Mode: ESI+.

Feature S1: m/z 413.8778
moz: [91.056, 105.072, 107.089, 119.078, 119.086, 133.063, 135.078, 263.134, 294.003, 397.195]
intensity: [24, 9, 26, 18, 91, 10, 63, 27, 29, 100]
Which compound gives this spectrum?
Fragments with one fitting formula: 119.086 C9H11+, 91.056 C7H7+. Often a marker: 91.056 (benzyl or tropylium); isomers are possible. Formula: undetermined. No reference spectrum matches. Retention time: 48 s.

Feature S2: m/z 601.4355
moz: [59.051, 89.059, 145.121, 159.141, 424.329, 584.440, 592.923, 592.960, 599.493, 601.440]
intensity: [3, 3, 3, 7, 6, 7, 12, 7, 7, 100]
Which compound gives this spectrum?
Fragments with one fitting formula: 89.059 C4H9O2+. Often a marker: 89.059 (polyethylene glycol unit); isomers are possible. Formula: undetermined. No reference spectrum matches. Retention time: 70 s.

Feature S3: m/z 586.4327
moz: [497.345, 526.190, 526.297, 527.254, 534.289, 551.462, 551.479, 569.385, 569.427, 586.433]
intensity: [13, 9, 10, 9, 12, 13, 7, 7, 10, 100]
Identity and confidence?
Formula: undetermined. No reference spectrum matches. Retention time: 101 s.

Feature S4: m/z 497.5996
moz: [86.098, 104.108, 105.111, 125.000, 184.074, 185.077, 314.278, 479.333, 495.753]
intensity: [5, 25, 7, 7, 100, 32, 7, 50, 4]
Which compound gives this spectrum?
Fragments with one fitting formula: 104.108 C5H14NO+, 86.098 C5H12N+. Often a marker: 104.108 (choline); isomers are possible. Formula: undetermined. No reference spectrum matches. Retention time: 106 s.

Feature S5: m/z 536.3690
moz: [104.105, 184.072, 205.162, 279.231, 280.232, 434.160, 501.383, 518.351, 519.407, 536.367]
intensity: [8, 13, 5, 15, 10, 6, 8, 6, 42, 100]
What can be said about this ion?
Best ion formula, uncertain: C27H55NO7P+. This scan alone may not settle the call. Retention time: 141 s.

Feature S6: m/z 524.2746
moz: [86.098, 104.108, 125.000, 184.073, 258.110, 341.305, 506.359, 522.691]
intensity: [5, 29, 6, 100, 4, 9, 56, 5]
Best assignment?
Fragments with one fitting formula: 104.108 C5H14NO+, 86.098 C5H12N+. Often a marker: 104.108 (choline); isomers are possible. Formula: undetermined. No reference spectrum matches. Retention time: 151 s.

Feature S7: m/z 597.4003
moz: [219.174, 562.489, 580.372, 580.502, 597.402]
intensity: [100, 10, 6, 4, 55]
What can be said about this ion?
Ranked ion formulas (unconfirmed): C34H53N4O5+, score 0.28. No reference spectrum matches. Retention time: 209 s.

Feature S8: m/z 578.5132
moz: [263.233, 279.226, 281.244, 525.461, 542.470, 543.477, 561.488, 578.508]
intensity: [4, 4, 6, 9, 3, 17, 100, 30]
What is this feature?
Losses from the precursor: NH3 to 561.488, H2O + NH3 to 543.477. Formula: undetermined. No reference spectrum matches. Retention time: 270 s.

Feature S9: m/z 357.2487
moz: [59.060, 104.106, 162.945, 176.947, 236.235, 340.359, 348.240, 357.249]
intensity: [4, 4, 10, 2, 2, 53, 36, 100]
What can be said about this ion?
Fragments with one fitting formula: 104.106 C5H14NO+, 59.060 C2H7N2+. Formula: undetermined. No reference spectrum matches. Retention time: 315 s.

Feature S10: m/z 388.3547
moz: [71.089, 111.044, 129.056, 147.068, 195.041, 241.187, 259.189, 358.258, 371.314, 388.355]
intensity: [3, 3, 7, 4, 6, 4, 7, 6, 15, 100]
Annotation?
Best ion formula, uncertain: C24H47NNaO+. This ion alone may not settle the call. Retention time: 331 s.

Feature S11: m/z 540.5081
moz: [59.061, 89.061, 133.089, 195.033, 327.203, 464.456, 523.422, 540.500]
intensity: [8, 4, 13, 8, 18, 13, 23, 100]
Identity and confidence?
Fragments with one fitting formula: 89.061 C4H9O2+, 59.061 C2H7N2+. Often a marker: 89.061 (polyethylene glycol unit); isomers are possible. Formula: undetermined. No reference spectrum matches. Retention time: 336 s.

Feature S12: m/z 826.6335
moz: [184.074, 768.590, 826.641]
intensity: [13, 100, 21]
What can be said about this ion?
Likely formula C47H88NO8P ([M+H]+, ion C47H89NO8P+). This scan alone may not settle the call. Retention time: 412 s.
Assigned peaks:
826.641 C47H89NO8P+ precursor
768.590 C44H83NO7P+
184.074 C5H15NO4P+

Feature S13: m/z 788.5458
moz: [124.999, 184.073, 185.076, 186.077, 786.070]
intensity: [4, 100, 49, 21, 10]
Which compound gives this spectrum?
Likely the lipid PS 36:2 (C42H78NO10P, [M+H]+). Retention time: 423 s.
Assigned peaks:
184.073 C5H15NO4P+
124.999 C2H6O4P+

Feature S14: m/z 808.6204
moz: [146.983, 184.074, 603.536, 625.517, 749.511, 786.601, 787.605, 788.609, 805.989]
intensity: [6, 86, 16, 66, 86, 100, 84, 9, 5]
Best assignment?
Best ion formula, uncertain: C45H88NNaO7P+. This ion alone may not settle the call. Retention time: 434 s.

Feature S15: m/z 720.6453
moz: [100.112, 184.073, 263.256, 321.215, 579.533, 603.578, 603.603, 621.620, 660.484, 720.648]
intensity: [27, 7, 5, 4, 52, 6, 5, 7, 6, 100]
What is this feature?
Best ion formula, uncertain: C45H86NO5+. This scan alone may not settle the call. Retention time: 489 s.
Assigned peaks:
720.648 C45H86NO5+ precursor
621.620 C41H81O3+
579.533 C37H71O4+
100.112 C6H14N+
Structure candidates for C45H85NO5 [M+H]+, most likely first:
CCCCCCCCC=CCCCCCCCC(=O)OCC(COCCN(CC)CC)OC(=O)CCCCCCCC=CCCCCCCCC: 0.16
not listed: 0.84

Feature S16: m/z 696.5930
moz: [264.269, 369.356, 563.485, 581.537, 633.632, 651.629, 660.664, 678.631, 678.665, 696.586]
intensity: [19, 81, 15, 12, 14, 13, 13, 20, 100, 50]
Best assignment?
Composition C45H78NO4+; not identified further. This scan alone may not settle the call. Retention time: 547 s.

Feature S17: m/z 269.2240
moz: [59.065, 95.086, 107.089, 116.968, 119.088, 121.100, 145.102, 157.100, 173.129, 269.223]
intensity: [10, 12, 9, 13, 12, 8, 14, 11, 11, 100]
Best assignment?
Fragments with one fitting formula: 95.086 C7H11+. Formula: undetermined. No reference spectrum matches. Retention time: 550 s.

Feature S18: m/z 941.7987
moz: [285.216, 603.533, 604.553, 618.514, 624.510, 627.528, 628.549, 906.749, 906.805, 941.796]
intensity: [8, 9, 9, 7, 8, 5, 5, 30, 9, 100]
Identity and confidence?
Best ion formula, uncertain: C59H106NO7+. The selected precursor is its M+1 isotope peak. Retention time: 569 s.

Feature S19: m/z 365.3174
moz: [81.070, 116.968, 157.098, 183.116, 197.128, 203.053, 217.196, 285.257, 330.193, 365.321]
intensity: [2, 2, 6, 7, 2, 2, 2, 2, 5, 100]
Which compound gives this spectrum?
Formula: undetermined. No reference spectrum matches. Retention time: 578 s.

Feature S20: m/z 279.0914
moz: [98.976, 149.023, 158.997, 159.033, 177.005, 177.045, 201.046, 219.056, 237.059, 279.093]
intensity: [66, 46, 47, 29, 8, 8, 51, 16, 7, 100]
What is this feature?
Likely metal adduct ion. Retention time: 581 s.

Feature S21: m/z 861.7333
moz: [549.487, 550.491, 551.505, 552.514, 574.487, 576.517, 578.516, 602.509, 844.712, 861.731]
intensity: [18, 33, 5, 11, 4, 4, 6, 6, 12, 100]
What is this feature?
Composition C53H98NO7+; not identified further. Likely class: Glycerolipids. The selected precursor is its M+1 isotope peak. Retention time: 587 s.

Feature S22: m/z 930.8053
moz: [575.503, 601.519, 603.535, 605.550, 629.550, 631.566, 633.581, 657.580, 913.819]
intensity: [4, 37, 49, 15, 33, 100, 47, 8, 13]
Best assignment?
Best ion formula, uncertain: C56H109NNaO7+. This ion alone may not settle the call. Retention time: 656 s.
Assigned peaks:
657.580 C41H78NaO4+
629.550 C39H74NaO4+
601.519 C37H70NaO4+

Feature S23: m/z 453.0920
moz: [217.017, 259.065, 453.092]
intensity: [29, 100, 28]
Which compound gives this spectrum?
Ranked ion formulas (unconfirmed): C18H23NaO10P+, score 0.15. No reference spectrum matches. Retention time: 793 s.

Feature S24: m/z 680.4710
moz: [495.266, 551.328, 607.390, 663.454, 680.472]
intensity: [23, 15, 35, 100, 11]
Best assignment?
Ranked ion formulas (unconfirmed): C35H70NO9S+, score 0.11. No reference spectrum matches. Retention time: 1011 s.

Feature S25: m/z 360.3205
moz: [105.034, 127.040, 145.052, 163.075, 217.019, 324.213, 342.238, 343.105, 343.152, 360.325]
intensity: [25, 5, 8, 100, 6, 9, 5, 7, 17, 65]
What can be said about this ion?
Ranked ion formulas (unconfirmed): C19H42N3O3+, score 0.13. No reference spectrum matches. Retention time: 1053 s.

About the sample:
Sample origin: Homo sapiens
Study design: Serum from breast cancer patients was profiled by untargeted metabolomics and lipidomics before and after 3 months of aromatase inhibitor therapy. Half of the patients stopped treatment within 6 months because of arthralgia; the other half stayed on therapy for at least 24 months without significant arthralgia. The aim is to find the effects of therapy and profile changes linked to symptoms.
Material: serum
Time: 3 months
Clinical group: no significant arthralgia, stayed on therapy
Method: positive mode
Treatment: aromatase inhibitor therapy
Project: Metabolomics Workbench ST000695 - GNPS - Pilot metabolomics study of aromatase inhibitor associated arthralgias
